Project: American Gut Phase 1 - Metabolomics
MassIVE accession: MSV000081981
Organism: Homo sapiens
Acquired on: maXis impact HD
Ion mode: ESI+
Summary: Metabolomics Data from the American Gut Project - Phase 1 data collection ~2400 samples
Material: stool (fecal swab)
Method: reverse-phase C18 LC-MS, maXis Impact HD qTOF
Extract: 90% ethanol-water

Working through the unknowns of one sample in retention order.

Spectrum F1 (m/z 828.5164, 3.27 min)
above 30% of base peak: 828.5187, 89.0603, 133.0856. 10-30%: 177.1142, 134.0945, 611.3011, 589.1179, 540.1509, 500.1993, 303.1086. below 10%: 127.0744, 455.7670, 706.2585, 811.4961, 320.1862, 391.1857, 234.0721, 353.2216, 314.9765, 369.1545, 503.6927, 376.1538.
Ion formula probably C36H78NO19+.

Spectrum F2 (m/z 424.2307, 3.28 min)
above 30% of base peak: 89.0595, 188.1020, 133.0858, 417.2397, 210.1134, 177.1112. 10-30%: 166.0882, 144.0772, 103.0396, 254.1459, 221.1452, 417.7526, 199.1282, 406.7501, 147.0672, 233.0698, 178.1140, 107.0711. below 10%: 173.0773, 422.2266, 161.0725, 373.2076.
Ion formula probably C22H34NO7+. A better scan would help confirm this.

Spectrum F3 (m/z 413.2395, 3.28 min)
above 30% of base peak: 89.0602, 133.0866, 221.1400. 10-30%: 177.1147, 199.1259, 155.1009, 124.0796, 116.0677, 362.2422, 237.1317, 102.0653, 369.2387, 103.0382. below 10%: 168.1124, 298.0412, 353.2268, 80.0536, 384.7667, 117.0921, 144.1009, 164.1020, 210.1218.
Likely magnesium adduct ion: MgC15H39N3O6S+. (p = 0.61)

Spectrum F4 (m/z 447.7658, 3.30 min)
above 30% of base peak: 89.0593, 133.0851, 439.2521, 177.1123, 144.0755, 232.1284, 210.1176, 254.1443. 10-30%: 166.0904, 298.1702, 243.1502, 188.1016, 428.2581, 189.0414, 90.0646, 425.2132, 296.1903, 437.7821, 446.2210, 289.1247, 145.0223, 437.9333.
By mass alone: 144.0755 C5H10N3O2+, 89.0593 C4H9O2+. No formula scored well. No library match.

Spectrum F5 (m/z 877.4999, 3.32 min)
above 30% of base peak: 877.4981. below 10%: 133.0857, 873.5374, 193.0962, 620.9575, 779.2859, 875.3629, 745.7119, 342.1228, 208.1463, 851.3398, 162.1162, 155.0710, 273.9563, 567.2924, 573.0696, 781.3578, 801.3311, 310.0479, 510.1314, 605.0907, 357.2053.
Ion formula probably C38H78NaO20+. This ion alone may not settle the call.

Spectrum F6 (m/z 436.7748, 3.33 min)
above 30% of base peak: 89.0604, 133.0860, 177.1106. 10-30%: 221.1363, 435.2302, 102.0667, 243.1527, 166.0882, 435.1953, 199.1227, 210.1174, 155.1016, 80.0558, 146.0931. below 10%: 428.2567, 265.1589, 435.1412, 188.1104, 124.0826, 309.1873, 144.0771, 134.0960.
By mass alone: 134.0960 C9H12N+, 133.0860 C6H13O3+, 89.0604 C4H9O2+. No formula scored well. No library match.

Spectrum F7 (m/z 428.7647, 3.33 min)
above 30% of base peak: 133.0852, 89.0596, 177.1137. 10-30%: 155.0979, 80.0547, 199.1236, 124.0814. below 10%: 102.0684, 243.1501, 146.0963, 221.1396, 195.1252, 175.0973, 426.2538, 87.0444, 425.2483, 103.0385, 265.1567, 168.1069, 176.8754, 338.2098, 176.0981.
By mass alone: 146.0963 C10H12N+, 89.0596 C4H9O2+. No formula scored well. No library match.

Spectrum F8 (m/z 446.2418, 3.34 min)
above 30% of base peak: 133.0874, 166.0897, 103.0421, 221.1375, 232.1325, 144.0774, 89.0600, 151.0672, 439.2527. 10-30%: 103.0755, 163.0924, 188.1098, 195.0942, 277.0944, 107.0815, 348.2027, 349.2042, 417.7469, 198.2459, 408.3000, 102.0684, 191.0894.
By mass alone: 103.0755 C5H11O2+, 89.0600 C4H9O2+. No formula scored well. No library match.

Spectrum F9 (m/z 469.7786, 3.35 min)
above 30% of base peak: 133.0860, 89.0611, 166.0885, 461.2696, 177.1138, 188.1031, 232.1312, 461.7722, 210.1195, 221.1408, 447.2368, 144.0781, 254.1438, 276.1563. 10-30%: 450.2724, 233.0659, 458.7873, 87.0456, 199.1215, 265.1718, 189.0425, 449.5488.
By mass alone: 133.0860 C6H13O3+. No formula scored well. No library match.

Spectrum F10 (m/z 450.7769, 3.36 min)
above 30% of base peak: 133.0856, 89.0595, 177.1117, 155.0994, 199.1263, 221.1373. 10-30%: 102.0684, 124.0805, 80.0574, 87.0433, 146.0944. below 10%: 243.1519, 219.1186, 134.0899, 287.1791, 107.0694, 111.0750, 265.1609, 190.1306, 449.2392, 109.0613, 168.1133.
By mass alone: 107.0694 C4H11O3+, 89.0595 C4H9O2+, 87.0433 C4H7O2+. No formula scored well. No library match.

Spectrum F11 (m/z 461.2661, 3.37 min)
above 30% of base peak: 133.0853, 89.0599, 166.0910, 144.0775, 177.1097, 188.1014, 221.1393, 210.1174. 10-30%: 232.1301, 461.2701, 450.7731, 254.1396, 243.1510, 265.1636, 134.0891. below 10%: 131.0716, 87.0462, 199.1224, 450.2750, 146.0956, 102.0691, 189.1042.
By mass alone: 146.0956 C10H12N+, 89.0599 C4H9O2+. No formula scored well. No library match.

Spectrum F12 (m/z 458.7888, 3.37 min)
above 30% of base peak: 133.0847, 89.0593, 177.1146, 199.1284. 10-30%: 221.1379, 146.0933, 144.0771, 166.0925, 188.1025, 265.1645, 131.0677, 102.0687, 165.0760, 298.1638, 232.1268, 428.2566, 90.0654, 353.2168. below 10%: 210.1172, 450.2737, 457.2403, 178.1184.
By mass alone: 89.0593 C4H9O2+. No formula scored well. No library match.

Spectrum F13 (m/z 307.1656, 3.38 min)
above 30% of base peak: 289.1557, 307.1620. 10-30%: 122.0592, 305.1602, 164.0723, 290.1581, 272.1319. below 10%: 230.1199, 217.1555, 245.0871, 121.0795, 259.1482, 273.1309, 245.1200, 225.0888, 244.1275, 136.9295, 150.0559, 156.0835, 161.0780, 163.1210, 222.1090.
Ion formula probably C16H23N2O4+. (p = 0.58).
Peak assignments: 122.0592: C7H8NO+ (C9H15NO3 lost); 289.1557: C16H21N2O3+ (H2O lost)

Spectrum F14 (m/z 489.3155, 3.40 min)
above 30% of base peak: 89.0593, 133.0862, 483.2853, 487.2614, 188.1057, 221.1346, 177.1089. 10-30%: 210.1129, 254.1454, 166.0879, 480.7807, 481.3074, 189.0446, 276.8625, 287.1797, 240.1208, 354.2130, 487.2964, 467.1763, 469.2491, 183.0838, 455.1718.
By mass alone: 133.0862 C6H13O3+, 89.0593 C4H9O2+. No formula scored well. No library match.

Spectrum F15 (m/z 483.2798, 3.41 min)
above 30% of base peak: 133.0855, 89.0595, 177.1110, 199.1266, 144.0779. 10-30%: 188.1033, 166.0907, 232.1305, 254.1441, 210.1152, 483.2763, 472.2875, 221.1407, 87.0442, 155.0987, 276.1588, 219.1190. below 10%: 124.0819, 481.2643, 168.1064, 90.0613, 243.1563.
By mass alone: 89.0595 C4H9O2+, 87.0442 C4H7O2+. No formula scored well. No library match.

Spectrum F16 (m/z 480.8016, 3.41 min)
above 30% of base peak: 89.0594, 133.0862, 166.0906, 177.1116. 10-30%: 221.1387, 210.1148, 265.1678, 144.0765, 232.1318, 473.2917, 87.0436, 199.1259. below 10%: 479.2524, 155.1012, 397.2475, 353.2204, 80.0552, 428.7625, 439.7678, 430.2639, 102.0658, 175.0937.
By mass alone: 133.0862 C6H13O3+, 102.0658 C3H8N3O+, 89.0594 C4H9O2+, 87.0436 C4H7O2+. No formula scored well. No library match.

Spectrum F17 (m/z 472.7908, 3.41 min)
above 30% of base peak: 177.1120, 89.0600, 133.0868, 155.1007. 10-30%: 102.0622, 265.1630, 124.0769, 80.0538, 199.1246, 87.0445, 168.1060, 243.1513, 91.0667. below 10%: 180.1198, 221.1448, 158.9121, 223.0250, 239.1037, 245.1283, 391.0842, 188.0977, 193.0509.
By mass alone: 89.0600 C4H9O2+, 87.0445 C4H7O2+. No formula scored well. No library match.

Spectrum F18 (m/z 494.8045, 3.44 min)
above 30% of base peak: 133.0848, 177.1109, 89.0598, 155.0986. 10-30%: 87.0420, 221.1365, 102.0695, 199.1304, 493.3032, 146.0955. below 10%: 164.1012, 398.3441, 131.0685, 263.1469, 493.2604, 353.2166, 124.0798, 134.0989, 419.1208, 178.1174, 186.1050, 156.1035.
By mass alone: 146.0955 C10H12N+, 89.0598 C4H9O2+. No formula scored well. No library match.

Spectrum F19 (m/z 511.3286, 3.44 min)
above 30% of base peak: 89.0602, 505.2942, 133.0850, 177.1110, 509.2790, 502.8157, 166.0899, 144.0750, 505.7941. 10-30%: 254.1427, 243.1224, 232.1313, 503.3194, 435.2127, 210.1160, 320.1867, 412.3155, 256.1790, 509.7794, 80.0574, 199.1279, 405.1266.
Ion formula probably C28H47O8+. A better scan would help confirm this. Some main peaks are unassigned, so the spectrum may be mixed.

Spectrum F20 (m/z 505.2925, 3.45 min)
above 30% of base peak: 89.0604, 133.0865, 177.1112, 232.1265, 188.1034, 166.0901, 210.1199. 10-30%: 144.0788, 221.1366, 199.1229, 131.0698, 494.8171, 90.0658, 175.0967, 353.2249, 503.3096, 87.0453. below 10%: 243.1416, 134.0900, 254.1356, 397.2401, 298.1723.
By mass alone: 133.0865 C6H13O3+, 89.0604 C4H9O2+. No formula scored well. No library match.

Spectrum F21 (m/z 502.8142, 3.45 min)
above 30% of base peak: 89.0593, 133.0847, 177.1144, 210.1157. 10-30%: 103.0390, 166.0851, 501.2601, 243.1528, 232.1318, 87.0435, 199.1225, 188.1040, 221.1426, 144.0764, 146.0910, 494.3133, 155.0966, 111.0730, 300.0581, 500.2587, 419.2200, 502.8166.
By mass alone: 103.0390 C4H7O3+, 89.0593 C4H9O2+, 87.0435 C4H7O2+. No formula scored well. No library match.

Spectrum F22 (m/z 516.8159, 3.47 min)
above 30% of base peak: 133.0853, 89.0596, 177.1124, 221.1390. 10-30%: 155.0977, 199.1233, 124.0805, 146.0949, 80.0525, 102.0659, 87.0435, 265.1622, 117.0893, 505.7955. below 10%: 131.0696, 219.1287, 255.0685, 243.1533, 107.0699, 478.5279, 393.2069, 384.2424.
By mass alone: 107.0699 C4H11O3+, 89.0596 C4H9O2+, 87.0435 C4H7O2+. No formula scored well. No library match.
